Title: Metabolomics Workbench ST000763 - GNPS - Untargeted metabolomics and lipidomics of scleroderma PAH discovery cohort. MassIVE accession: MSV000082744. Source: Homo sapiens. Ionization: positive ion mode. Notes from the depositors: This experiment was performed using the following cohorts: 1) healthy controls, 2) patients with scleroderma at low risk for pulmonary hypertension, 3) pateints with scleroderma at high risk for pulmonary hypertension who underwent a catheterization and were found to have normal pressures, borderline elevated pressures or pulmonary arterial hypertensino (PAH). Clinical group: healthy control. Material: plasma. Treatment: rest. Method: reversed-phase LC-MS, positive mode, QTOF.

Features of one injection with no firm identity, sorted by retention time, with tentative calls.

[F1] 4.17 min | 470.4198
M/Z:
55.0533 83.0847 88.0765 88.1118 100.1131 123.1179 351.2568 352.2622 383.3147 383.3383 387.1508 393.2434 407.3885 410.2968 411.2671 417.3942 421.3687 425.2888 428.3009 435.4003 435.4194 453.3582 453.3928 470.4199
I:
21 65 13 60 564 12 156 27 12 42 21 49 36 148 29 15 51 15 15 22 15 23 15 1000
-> Tentative composition C28H56NO4+. A better scan would help confirm this.
Peaks: 83.0847 C6H11+; 88.1118 C5H14N+; 100.1131 C6H14N+; 407.3885 C27H51O2+; 421.3687 C27H49O3+; 470.4199 C28H56NO4+ precursor

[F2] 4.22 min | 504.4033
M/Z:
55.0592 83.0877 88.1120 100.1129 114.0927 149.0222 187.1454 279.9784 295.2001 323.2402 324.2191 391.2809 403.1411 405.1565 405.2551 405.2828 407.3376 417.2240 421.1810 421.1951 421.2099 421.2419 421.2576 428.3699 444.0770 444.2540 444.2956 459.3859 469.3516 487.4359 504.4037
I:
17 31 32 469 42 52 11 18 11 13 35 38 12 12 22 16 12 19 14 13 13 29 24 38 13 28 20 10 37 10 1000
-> Tentative composition C31H54NO4+. A better scan would help confirm this.
Peaks: 88.1120 C5H14N+; 100.1129 C6H14N+; 114.0927 C6H12NO+; 149.0222 C8H5O3+; 324.2191 C18H30NO4+; 504.4037 C31H54NO4+ precursor

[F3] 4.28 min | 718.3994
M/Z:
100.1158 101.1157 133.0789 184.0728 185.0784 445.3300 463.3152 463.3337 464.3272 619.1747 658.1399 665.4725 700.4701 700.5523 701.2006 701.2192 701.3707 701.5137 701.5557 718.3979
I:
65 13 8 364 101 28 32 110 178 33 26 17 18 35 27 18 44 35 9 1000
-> Mass differences fit NH3 to 701.3707. Ranked ion formulas (unconfirmed): C48H52N3O3+ (score 0.16, explains 55%). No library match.

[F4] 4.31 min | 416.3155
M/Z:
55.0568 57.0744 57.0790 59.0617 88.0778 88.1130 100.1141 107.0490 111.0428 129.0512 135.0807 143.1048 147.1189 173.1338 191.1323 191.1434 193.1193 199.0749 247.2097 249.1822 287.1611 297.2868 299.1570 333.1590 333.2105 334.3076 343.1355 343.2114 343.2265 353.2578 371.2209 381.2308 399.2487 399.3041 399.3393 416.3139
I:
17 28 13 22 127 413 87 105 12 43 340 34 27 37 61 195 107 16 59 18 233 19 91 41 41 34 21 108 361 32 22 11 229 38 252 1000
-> Composition C26H42NO3+; not identified further. A better scan would help confirm this.
Peaks: 107.0490 C7H7O+; 135.0807 C9H11O+; 173.1338 C13H17+; 191.1434 C13H19O+; 343.2265 C22H31O3+; 416.3139 C26H42NO3+ precursor

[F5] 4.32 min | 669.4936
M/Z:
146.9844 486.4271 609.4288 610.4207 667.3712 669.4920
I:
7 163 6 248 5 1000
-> A weak lead: SM 30:1;O2, C35H71N2O6P, [M+Na]+.
Peaks: 610.4207 C32H62NNaO6P+; 669.4920 C35H71N2NaO6P+ precursor

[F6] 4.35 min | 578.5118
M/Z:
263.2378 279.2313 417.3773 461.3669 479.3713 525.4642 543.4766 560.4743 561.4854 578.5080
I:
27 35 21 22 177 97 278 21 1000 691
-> Mass differences fit NH3 to 561.4854, H2O + NH3 to 543.4766. No formula scored well. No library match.

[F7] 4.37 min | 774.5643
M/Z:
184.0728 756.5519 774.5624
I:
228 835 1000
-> Likely the lipid PC 34:2;O (C42H80NO9P, [M+H]+).
Peaks: 184.0728 C5H15NO4P+; 756.5519 C42H79NO8P+; 774.5624 C42H81NO9P+ precursor

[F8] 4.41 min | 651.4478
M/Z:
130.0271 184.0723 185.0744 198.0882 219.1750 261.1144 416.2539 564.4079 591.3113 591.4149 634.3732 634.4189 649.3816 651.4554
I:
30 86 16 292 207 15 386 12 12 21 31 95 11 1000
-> Mass differences fit NH3 to 634.4189. Ranked ion formulas (unconfirmed): C38H59N4O5+ (score 0.27, explains 81%). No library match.

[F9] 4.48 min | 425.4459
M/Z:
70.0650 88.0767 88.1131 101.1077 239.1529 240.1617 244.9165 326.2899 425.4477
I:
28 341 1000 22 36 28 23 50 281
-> Tentative composition C27H57N2O+.
Peaks: 88.0767 C4H10NO+; 88.1131 C5H14N+; 425.4477 C27H57N2O+ precursor

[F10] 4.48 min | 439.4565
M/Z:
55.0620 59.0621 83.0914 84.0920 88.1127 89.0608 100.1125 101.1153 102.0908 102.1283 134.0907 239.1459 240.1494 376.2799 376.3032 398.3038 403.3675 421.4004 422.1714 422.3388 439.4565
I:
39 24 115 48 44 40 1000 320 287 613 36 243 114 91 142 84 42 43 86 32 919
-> Small ions: 102.1283 C6H16N+, 100.1125 C6H14N+. No formula scored well. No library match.

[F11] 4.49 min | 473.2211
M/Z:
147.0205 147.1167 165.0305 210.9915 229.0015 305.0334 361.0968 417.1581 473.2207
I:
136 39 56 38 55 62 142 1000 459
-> Mass differences fit C4H8 to 417.1581. Ranked ion formulas (unconfirmed): C23H39O6P2+ (score 0.21, explains 97%). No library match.

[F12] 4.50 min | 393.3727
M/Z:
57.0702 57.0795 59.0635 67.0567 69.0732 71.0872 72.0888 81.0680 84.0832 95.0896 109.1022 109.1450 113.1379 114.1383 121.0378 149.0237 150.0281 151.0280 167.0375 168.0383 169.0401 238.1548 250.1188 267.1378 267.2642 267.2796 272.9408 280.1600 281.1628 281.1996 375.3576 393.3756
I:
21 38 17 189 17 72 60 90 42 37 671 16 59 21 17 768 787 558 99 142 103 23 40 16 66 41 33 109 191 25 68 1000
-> Tentative composition C26H49O2+. Another ion of the same compound would help confirm this.

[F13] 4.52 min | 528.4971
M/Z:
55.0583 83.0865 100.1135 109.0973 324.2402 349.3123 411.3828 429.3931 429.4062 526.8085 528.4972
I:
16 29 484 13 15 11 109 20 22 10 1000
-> Ranked ion formulas (unconfirmed): C32H66NO4+ (score 0.86, explains 60%). Under C32H66NO4+: fragment formulas: 429.4062 C30H53O+, 429.3931 C26H53O4+, 411.3828 C26H51O3+, 83.0865 C6H11+. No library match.

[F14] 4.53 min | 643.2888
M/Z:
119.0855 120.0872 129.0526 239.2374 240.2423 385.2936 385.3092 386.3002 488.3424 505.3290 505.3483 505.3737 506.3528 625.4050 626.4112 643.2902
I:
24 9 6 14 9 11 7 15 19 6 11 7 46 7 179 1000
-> Tentative composition C33H50NaO7P2+. Another ion of the same compound would help confirm this.

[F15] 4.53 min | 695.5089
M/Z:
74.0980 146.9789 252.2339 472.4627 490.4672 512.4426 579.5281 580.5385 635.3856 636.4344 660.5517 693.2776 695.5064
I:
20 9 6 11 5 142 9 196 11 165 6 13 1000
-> Composition C37H73N2NaO6P+; not identified further. Class: Sphingolipids.
Peaks: 636.4344 C34H64NNaO6P+; 695.5064 C37H73N2NaO6P+ precursor
